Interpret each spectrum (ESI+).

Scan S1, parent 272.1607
1. 127.0881 : 49
2. 155.0820 : 69 "C7H11N2O2+ (C5H11NO2 lost)"
3. 156.0846 : 5
4. 185.1296 : 6 "C9H17N2O2+ (C3H5NO2 lost)"
5. 215.1395 : 29 "C10H19N2O3+ (C2H3NO lost)"
6. 216.1421 : 4
7. 226.1562 : 4 "C11H20N3O2+ (CH2O2 lost)"
8. 254.1521 : 4 "C12H20N3O3+ (H2O lost)"
9. 255.1346 : 5 "C12H19N2O4+ (NH3 lost)"
10. 272.1606 : 100 "C12H22N3O4+ precursor"
Interpretation: [M+H]+ of C12H21N3O4; a weak lead is Gly-Pro-Val, CC(C)C(NC(=O)C1CCCN1C(=O)CN)C(=O)O or something close to it. RT 1.7 min.
Structure candidates for C12H21N3O4 [M+H]+, most likely first: Gly-Pro-Val, CC(C)C(NC(=O)C1CCCN1C(=O)CN)C(=O)O: 61%; not listed: 39%

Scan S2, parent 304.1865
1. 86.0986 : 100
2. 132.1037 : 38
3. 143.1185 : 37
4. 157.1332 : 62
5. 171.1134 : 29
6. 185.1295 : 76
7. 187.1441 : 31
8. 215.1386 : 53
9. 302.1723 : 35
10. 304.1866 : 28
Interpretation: Ion formula C13H26N3O5+; adduct and structure open. This scan alone may not settle the call. RT 1.7 min.

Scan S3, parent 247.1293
1. 86.0986 : 37
2. 88.0418 : 21
3. 132.1035 : 71
4. 143.1208 : 25
5. 166.0874 : 19 "C9H12NO2+ (CH7NO3 lost)"
6. 189.1238 : 18 "C8H17N2O3+ (C2H2O2 lost)"
7. 201.1239 : 52 "C9H17N2O3+ (CH2O2 lost)"
8. 212.0917 : 24 "C10H14NO4+ (H2O + NH3 lost)"
9. 229.1200 : 33 "C10H17N2O4+ (H2O lost)"
10. 247.1299 : 100 "C10H19N2O5+ precursor"
Interpretation: [M+H]+ of C10H18N2O5; a weak lead is aspartylleucine, CC(C)CC(NC(=O)C(N)CC(=O)O)C(=O)O or something close to it. RT 1.7 min.
Structure candidates for C10H18N2O5 [M+H]+, most likely first: aspartylleucine, CC(C)CC(NC(=O)C(N)CC(=O)O)C(=O)O: 59%; Asp-Ile, CCC(C)C(NC(=O)C(N)CC(=O)O)C(=O)O: 11%; not listed: 30%

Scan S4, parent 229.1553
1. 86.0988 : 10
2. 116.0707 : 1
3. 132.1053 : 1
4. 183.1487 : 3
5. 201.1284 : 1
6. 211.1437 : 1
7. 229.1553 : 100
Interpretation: Ion formula C11H21N2O3+; adduct and structure open. This scan alone may not settle the call. RT 1.8 min.

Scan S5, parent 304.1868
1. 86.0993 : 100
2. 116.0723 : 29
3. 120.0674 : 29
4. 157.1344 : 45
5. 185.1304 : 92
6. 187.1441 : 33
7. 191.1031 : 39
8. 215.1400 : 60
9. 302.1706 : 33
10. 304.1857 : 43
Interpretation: C13H26N3O5+; most likely C13H25N3O5 as [M+H]+. No structure assigned. RT 1.8 min.

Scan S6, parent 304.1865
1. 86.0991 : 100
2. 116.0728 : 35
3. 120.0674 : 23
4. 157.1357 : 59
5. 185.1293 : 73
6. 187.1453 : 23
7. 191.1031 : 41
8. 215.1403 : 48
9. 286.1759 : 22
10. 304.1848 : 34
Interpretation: Ion formula C13H26N3O5+; adduct and structure open. This scan alone may not settle the call. RT 1.8 min.

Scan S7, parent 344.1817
1. 116.0718 : 100 "C5H10NO2+"
2. 118.0878 : 18
3. 201.1232 : 33 "C9H17N2O3+ (C6H9NO3 lost)"
4. 209.0922 : 18 "C10H13N2O3+ (C5H13NO3 lost)"
5. 213.1592 : 19
6. 227.1028 : 24 "C10H15N2O4+ (C5H11NO2 lost)"
7. 229.1180 : 72 "C10H17N2O4+ (C5H9NO2 lost)"
8. 230.1176 : 17 "C14H16NO2+ (CH10N2O4 lost)"
9. 326.1716 : 16 "C15H24N3O5+ (H2O lost)"
10. 344.1818 : 51 "C15H26N3O6+ precursor"
Interpretation: [M+H]+ of C15H25N3O6; a weak lead is Val-Glu-Pro, CC(C)C(N)C(=O)NC(CCC(=O)O)C(=O)N1CCCC1C(=O)O or something close to it. Likely class: Carboxylic acids and derivatives. RT 1.8 min.
Structure candidates for C15H25N3O6 [M+H]+, most likely first: Val-Glu-Pro, CC(C)C(N)C(=O)NC(CCC(=O)O)C(=O)N1CCCC1C(=O)O: 61%; Glu-Val-Pro, CC(C)C(NC(=O)C(N)CCC(=O)O)C(=O)N1CCCC1C(=O)O: 7%; not listed: 32%

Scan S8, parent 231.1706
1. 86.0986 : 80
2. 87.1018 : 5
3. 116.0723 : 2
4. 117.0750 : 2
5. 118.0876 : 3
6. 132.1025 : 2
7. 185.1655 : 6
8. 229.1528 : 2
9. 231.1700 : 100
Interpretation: Ion formula C11H23N2O3+; adduct and structure open. This scan alone may not settle the call. RT 1.9 min.

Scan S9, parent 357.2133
1. 86.0989 : 47
2. 147.0773 : 31 "C5H11N2O3+"
3. 148.0612 : 11 "C5H10NO4+"
4. 185.1658 : 39 "C10H21N2O+ (C6H8N2O4 lost)"
5. 213.1602 : 55 "C11H21N2O2+ (C5H8N2O3 lost)"
6. 242.1483 : 11
7. 244.1285 : 82
8. 245.1153 : 17 "C10H17N2O5+ (C6H12N2 lost)"
9. 247.1286 : 15 "C10H19N2O5+ (C6H10N2 lost)"
10. 357.2129 : 100 "C16H29N4O5+ precursor"
Interpretation: Best ion formula, uncertain: C16H29N4O5+. RT 1.9 min.

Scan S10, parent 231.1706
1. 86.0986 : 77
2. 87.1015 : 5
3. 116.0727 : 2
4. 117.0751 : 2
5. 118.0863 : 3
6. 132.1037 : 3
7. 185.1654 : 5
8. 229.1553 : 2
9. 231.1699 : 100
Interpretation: Ion formula C11H23N2O3+; adduct and structure open. This scan alone may not settle the call. RT 1.9 min.

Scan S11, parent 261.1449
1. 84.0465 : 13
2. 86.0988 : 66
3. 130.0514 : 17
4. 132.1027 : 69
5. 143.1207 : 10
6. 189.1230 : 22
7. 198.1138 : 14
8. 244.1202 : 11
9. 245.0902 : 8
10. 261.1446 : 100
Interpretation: Ion formula C11H21N2O5+; adduct and structure open. This scan alone may not settle the call. RT 1.9 min.

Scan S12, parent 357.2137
1. 86.0985 : 100
2. 116.0725 : 39
3. 131.1176 : 28 "C6H15N2O+"
4. 173.0915 : 72
5. 185.1644 : 28
6. 213.1588 : 37
7. 227.1794 : 26
8. 242.1495 : 83 "C11H20N3O3+ (C5H9NO2 lost)"
9. 245.1140 : 82 "C10H17N2O5+ (C6H12N2 lost)"
10. 357.2123 : 84 "C16H29N4O5+ precursor"
Interpretation: C16H29N4O5+; most likely C16H28N4O5 as [M+H]+. No structure assigned. RT 2.0 min.

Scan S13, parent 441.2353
1. 116.0719 : 12 "C5H10NO2+"
2. 169.1337 : 46 "C9H17N2O+"
3. 197.1291 : 24 "C10H17N2O2+"
4. 213.1239 : 34 "C10H17N2O3+"
5. 227.1030 : 40 "C10H15N2O4+"
6. 230.1140 : 85 "C9H16N3O4+"
7. 244.1291 : 36 "C10H18N3O4+ (C10H15NO3 lost)"
8. 245.1128 : 10 "C10H17N2O5+ (C10H16N2O2 lost)"
9. 326.1712 : 28 "C15H24N3O5+ (C5H9NO2 lost)"
10. 441.2349 : 100 "C20H33N4O7+ precursor"
Interpretation: C20H33N4O7+; most likely C20H32N4O7 as [M+H]+. No structure assigned. RT 2.0 min.
Structure candidates for C20H32N4O7 [M+H]+, most likely first: CC(C)C(NC(=O)C1CCCN1)C(=O)NC(CCC(=O)O)C(=O)N1CCCC1C(=O)O (in silico): 11%; not listed: 89%

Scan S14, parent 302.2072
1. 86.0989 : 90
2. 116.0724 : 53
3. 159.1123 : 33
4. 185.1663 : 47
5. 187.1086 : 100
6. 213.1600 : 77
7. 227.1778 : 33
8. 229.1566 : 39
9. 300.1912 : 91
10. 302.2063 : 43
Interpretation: Best ion formula, uncertain: C14H28N3O4+. This scan alone may not settle the call. RT 2.0 min.

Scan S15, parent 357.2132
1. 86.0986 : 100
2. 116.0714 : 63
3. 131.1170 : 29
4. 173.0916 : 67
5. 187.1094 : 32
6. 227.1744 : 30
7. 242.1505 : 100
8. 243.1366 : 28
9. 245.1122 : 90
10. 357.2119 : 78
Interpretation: By mass alone: 116.0714 C5H10NO2+. RT 2.0 min.

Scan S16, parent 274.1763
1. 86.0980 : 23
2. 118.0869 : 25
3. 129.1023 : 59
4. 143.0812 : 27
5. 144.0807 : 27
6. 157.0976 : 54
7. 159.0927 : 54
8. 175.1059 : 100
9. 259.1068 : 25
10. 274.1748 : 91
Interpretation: By mass alone: 143.0812 C6H11N2O2+, 118.0869 C5H12NO2+. RT 2.0 min.

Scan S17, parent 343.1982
1. 86.0978 : 45
2. 116.0719 : 40 "C5H10NO2+"
3. 155.0845 : 30
4. 201.1222 : 31
5. 227.1754 : 32 "C12H23N2O2+ (C3H4N2O3 lost)"
6. 229.1192 : 48 "C10H17N2O4+ (C5H10N2O lost)"
7. 229.1562 : 53 "C11H21N2O3+ (C4H6N2O2 lost)"
8. 309.1467 : 35
9. 326.1680 : 31
10. 343.1974 : 100 "C15H27N4O5+ precursor"
Interpretation: C15H27N4O5+; most likely C15H26N4O5 as [M+H]+. No structure assigned. RT 2.1 min.
Structure candidates for C15H26N4O5 [M+H]+, most likely first: Asn-Pro-Ile, CCC(C)C(NC(=O)C1CCCN1C(=O)C(N)CC(N)=O)C(=O)O: 4%; Asn-Ile-Pro, CCC(C)C(NC(=O)C(N)CC(N)=O)C(=O)N1CCCC1C(=O)O: 4%; Asn-Pro-Leu, CC(C)CC(NC(=O)C1CCCN1C(=O)C(N)CC(N)=O)C(=O)O: 3%; not listed: 89%

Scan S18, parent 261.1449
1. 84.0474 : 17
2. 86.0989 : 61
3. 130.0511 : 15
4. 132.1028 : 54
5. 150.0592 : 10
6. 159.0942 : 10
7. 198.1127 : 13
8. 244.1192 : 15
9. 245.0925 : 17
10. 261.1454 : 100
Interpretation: Ion formula C11H21N2O5+; adduct and structure open. This scan alone may not settle the call. RT 2.1 min.

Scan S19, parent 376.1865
1. 116.0722 : 44
2. 136.0771 : 42 "C8H10NO+"
3. 143.1193 : 29 "C7H15N2O+"
4. 205.1181 : 43 "C8H17N2O4+ (C11H9NO lost)"
5. 233.1286 : 80 "C13H17N2O2+ (C6H9NO3 lost)"
6. 261.1235 : 99 "C14H17N2O3+ (C5H9NO2 lost)"
7. 262.1254 : 23
8. 270.1828 : 36
9. 279.1330 : 24
10. 376.1875 : 100 "C19H26N3O5+ precursor"
Interpretation: C19H26N3O5+; most likely C19H25N3O5 as [M+H]+. No structure assigned. This scan alone may not settle the call. RT 2.1 min.
Structure candidates for C19H25N3O5 [M+H]+, most likely first: Tyr-Pro-Pro, NC(Cc1ccc(O)cc1)C(=O)N1CCCC1C(=O)N1CCCC1C(=O)O: 42%; not listed: 58%

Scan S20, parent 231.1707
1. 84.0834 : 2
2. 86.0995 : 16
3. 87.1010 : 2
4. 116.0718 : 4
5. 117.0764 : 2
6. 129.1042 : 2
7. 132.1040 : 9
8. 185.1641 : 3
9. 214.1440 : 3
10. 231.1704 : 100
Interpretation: Ion formula C11H23N2O3+; adduct and structure open. This scan alone may not settle the call. RT 2.1 min.

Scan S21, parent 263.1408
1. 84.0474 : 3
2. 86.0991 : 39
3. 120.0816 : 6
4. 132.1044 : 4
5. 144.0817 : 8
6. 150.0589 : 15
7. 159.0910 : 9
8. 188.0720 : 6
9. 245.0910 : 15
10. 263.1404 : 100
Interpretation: By mass alone: 144.0817 C10H10N+, 120.0816 C8H10N+. Possible markers: 120.0816 (phenylalanine immonium). RT 2.1 min.

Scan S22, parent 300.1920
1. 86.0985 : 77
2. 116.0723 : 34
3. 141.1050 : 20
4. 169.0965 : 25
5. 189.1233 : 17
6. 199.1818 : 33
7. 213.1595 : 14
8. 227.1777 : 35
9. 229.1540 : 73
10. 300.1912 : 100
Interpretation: Ion formula C14H26N3O4+; adduct and structure open. This scan alone may not settle the call. RT 2.1 min.

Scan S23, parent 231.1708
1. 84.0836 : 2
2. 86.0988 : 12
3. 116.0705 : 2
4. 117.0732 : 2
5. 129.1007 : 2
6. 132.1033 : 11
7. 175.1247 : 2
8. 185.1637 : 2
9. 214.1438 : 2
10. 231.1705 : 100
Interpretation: Ion formula C11H23N2O3+; adduct and structure open. This scan alone may not settle the call. RT 2.1 min.

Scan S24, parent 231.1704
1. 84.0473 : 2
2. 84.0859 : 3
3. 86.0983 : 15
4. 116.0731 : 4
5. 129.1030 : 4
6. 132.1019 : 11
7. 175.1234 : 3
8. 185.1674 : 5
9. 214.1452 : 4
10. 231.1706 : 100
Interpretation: C11H23N2O3+; most likely C11H22N2O3 as [M+H]+. No structure assigned. RT 2.1 min.

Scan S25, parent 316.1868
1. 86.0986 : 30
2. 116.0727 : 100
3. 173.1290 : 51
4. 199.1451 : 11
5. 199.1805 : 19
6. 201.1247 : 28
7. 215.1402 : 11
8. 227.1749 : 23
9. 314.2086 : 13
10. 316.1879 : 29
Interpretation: C14H26N3O5+; most likely C14H25N3O5 as [M+H]+. No structure assigned. RT 2.2 min.

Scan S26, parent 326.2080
1. 86.0990 : 3
2. 116.0720 : 8
3. 183.1496 : 3 "C10H19N2O+ (C6H9NO3 lost)"
4. 185.1641 : 3
5. 211.1444 : 7 "C11H19N2O2+ (C5H9NO2 lost)"
6. 213.1239 : 4 "C10H17N2O3+ (C6H11NO lost)"
7. 213.1604 : 5 "C11H21N2O2+ (C5H7NO2 lost)"
8. 229.1555 : 28 "C11H21N2O3+ (C5H7NO lost)"
9. 230.1584 : 4
10. 326.2078 : 100 "C16H28N3O4+ precursor"
Interpretation: [M+H]+ of C16H27N3O4; a weak lead is Pro-Pro-Ile, CCC(C)C(NC(=O)C1CCCN1C(=O)C1CCCN1)C(=O)O or something close to it. Likely class: Polypeptides. RT 2.2 min.
Structure candidates for C16H27N3O4 [M+H]+, most likely first: Pro-Ile-Pro, CCC(C)C(NC(=O)C1CCCN1)C(=O)N1CCCC1C(=O)O: 20%; Pro-Pro-Ile, CCC(C)C(NC(=O)C1CCCN1C(=O)C1CCCN1)C(=O)O: 11%; Pro-Leu-Pro, CC(C)CC(NC(=O)C1CCCN1)C(=O)N1CCCC1C(=O)O: 8%; Pro-Pro-Leu, CC(C)CC(NC(=O)C1CCCN1C(=O)C1CCCN1)C(=O)O: 5%; not listed: 56%

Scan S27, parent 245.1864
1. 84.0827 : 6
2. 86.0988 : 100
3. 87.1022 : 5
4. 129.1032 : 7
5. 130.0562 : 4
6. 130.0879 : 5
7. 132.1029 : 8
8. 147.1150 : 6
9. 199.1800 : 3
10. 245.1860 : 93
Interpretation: Ion formula C12H25N2O3+; adduct and structure open. This scan alone may not settle the call. RT 2.2 min.

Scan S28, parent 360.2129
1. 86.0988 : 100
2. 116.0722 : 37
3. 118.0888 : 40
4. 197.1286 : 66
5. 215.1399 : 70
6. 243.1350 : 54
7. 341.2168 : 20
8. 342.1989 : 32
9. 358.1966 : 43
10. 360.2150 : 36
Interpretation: Ion formula C16H30N3O6+; adduct and structure open. This scan alone may not settle the call. RT 2.2 min.

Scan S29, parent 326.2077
1. 86.0995 : 2
2. 116.0721 : 7
3. 126.0567 : 3
4. 183.1500 : 5 "C10H19N2O+ (C6H9NO3 lost)"
5. 211.1440 : 6 "C11H19N2O2+ (C5H9NO2 lost)"
6. 213.1233 : 3 "C10H17N2O3+ (C6H11NO lost)"
7. 213.1602 : 3 "C11H21N2O2+ (C5H7NO2 lost)"
8. 229.1547 : 39 "C11H21N2O3+ (C5H7NO lost)"
9. 230.1574 : 5
10. 326.2078 : 100 "C16H28N3O4+ precursor"
Interpretation: [M+H]+ of C16H27N3O4; a weak lead is Pro-Pro-Ile, CCC(C)C(NC(=O)C1CCCN1C(=O)C1CCCN1)C(=O)O or something close to it. RT 2.2 min.
Structure candidates for C16H27N3O4 [M+H]+, most likely first: Pro-Ile-Pro, CCC(C)C(NC(=O)C1CCCN1)C(=O)N1CCCC1C(=O)O: 20%; Pro-Pro-Ile, CCC(C)C(NC(=O)C1CCCN1C(=O)C1CCCN1)C(=O)O: 11%; Pro-Leu-Pro, CC(C)CC(NC(=O)C1CCCN1)C(=O)N1CCCC1C(=O)O: 8%; Pro-Pro-Leu, CC(C)CC(NC(=O)C1CCCN1C(=O)C1CCCN1)C(=O)O: 5%; not listed: 56%

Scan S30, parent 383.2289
1. 110.0731 : 12
2. 127.0882 : 12
3. 155.0845 : 27
4. 169.0969 : 7 "C8H13N2O2+"
5. 173.0922 : 9 "C7H13N2O3+"
6. 229.1552 : 47 "C11H21N2O3+ (C7H10N2O2 lost)"
7. 266.1269 : 15 "C13H18N2O4+•"
8. 286.1732 : 19
9. 381.1927 : 20
10. 383.2286 : 100 "C18H31N4O5+ precursor"
Interpretation: C18H31N4O5+; most likely C18H30N4O5 as [M+H]+. No structure assigned. This scan alone may not settle the call. RT 2.3 min.
Structure candidates for C18H30N4O5 [M+H]+, most likely first: CCC(C)C(NC(=O)C1CCCN1C(=O)CNC(=O)C1CCCN1)C(=O)O (in silico): 8%; CC(C)CC(NC(=O)C1CCCN1C(=O)CNC(=O)C1CCCN1)C(=O)O (in silico): 4%; not listed: 88%

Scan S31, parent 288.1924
1. 86.0987 : 90
2. 116.0722 : 78
3. 117.0768 : 15
4. 129.1033 : 29 "C6H13N2O+ (C7H13NO3 lost)"
5. 132.1047 : 14
6. 143.1192 : 96 "C7H15N2O+ (C6H11NO3 lost)"
7. 157.0968 : 24 "C7H13N2O2+ (C6H13NO2 lost)"
8. 171.1131 : 100 "C8H15N2O2+ (C5H11NO2 lost)"
9. 175.1089 : 28 "C7H15N2O3+ (C6H11NO lost)"
10. 288.1925 : 82 "C13H26N3O4+ precursor"
Interpretation: C13H26N3O4+; most likely C13H25N3O4 as [M+H]+. No structure assigned. This scan alone may not settle the call. RT 2.3 min.
Structure candidates for C13H25N3O4 [M+H]+, most likely first: Gly-Ile-Val, CCC(C)C(NC(=O)CN)C(=O)NC(C(=O)O)C(C)C: 12%; Val-Gly-Ile, CCC(C)C(NC(=O)CNC(=O)C(N)C(C)C)C(=O)O: 7%; Gly-Val-Ile, CCC(C)C(NC(=O)C(NC(=O)CN)C(C)C)C(=O)O: 4%; Ile-Gly-Val, CCC(C)C(N)C(=O)NCC(=O)NC(C(=O)O)C(C)C: 3%; Val-Gly-Leu, CC(C)CC(NC(=O)CNC(=O)C(N)C(C)C)C(=O)O: 3%; not listed: 71%

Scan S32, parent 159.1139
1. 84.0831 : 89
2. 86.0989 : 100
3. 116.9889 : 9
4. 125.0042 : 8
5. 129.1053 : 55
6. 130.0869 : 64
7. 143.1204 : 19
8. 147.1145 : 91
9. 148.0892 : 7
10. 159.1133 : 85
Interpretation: Ion formula C7H15N2O2+; adduct and structure open. May be an in-source fragment. Some main peaks are unassigned, so the spectrum may be mixed. RT 2.3 min.

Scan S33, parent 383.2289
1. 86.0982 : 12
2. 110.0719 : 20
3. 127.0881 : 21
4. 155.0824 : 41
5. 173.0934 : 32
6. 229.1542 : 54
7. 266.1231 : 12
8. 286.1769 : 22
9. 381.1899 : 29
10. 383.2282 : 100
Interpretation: Ion formula C18H31N4O5+; adduct and structure open. This scan alone may not settle the call. RT 2.3 min.

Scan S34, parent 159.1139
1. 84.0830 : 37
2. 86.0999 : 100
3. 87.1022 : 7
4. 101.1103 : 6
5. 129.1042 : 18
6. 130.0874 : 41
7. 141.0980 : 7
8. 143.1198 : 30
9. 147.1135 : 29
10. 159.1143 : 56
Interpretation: Ion formula C7H15N2O2+; adduct and structure open. May be an in-source fragment. Some main peaks are unassigned, so the spectrum may be mixed. RT 2.3 min.

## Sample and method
Species: Mus musculus
Acquired on: maXis
Sample: material: feces; method: reverse phase C18, ESI positive, maXis Impact HD; genotype: Cd8a knockout; treatment: high-fat diet; extract: ethanol-water (9:1); strain: C57Bl/6; time: 11 months; antibiotics: none; health: SI, NASH, obese, CD8KO
Title: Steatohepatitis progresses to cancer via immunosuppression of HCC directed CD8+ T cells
